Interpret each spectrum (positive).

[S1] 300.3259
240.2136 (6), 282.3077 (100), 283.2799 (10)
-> Ion formula probably C19H42NO+. Some main peaks are unassigned, so the spectrum may be mixed. It comes off at 63.8 min.

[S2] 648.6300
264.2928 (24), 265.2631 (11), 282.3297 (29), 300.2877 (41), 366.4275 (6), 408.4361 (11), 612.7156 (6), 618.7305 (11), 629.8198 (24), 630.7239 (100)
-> Composition C42H82NO3+; not identified further. A better scan would help confirm this. It comes off at 63.3 min.

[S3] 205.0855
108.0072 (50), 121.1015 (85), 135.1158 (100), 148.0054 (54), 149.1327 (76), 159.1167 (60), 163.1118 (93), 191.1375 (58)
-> Ion formula probably C12H13O3+. A better scan would help confirm this. It comes off at 63.0 min.

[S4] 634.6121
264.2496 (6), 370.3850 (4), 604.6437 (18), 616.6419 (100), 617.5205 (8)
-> Likely inorganic or metal-containing ion. (p = 0.80). It comes off at 64.5 min.

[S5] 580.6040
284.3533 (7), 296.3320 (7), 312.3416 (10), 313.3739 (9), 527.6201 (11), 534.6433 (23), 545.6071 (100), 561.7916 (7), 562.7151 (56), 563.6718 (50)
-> Likely inorganic or metal-containing ion. (p = 0.65). It comes off at 64.9 min.

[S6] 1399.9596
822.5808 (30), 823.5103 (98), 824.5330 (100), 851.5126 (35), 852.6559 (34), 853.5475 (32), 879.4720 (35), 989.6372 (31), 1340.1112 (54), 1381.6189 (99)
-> Ion formula probably C75H142NaO17P2+. Some main peaks are unassigned, so the spectrum may be mixed. It comes off at 65.4 min.

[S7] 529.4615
147.0439 (20, C9H7O2+), 165.0544 (100, C9H9O3+), 175.1115 (6, C12H15O+), 203.1064 (21, C13H15O2+), 221.1169 (75, C13H17O3+), 259.1689 (46, C17H23O2+)
-> [M+H]+ of C35H60O3; a weak lead is CCCCCCCCCCCCCCCCCCOC(=O)C=Cc1cc(C(C)(C)C)c(O)c(C(C)(C)C)c1 or something close to it. Likely class: Fatty Acyls. (p = 0.70). It comes off at 63.8 min.
Candidates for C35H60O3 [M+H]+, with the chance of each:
- CCCCCCCCCCCCCCCCCCOC(=O)C=Cc1cc(C(C)(C)C)c(O)c(C(C)(C)C)c1: 0.70
- something else: 0.30

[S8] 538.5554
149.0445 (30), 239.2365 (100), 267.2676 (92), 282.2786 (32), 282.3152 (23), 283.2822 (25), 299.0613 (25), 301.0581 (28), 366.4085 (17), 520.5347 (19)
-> No confident match or formula. It comes off at 63.1 min.

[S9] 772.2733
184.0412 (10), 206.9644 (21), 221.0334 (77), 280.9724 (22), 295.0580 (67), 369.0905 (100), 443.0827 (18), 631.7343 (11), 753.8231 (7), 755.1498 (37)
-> Likely siloxane background ion. A better scan would help confirm this. (p = 0.93). It comes off at 65.3 min.

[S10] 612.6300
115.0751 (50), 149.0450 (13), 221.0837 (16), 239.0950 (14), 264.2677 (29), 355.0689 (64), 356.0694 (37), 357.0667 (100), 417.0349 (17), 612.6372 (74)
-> Not annotated. It comes off at 65.1 min.

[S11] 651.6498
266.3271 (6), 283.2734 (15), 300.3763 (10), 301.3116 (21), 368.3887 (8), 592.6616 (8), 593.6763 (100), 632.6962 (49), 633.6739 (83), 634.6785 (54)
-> Likely inorganic or metal-containing ion. (p = 0.65). It comes off at 63.4 min.

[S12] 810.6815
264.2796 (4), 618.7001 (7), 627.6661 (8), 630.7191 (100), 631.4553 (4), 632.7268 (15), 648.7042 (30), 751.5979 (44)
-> Composition C48H92NO8+; not identified further. A better scan would help confirm this. Some main peaks are unassigned, so the spectrum may be mixed. It comes off at 63.5 min.

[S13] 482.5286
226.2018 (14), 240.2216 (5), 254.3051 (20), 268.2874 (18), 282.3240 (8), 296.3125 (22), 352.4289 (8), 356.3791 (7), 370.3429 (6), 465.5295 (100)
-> Composition C32H68NO+; not identified further. A better scan would help confirm this. It comes off at 63.3 min.

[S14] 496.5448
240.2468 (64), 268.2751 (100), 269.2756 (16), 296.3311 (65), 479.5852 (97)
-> Ion formula probably C33H70NO+. It comes off at 65.3 min.

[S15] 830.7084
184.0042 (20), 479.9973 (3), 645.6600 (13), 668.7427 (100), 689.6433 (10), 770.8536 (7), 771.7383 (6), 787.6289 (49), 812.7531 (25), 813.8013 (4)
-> Ion formula probably C47H97N3O6P+. Another ion of the same compound would help confirm this. It comes off at 63.2 min.

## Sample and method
Organism: Homo sapiens
Instrument: LTQ Orbitrap Velos
Preparation in this study: MPLEx chloroform/methanol extraction of cells; lipid (organic) phase dried and analysed by reversed-phase LC-MS/MS on LTQ Orbitrap Velos, positive mode, HSS T3 column.
Sample metadata: extract: MPLEx chloroform/methanol, lipid phase; treatment: mock infection; method: lipidomics, positive mode, LC-MS/MS, LTQ Orbitrap Velos; material: primary human airway epithelial cells; time: 48 h
Data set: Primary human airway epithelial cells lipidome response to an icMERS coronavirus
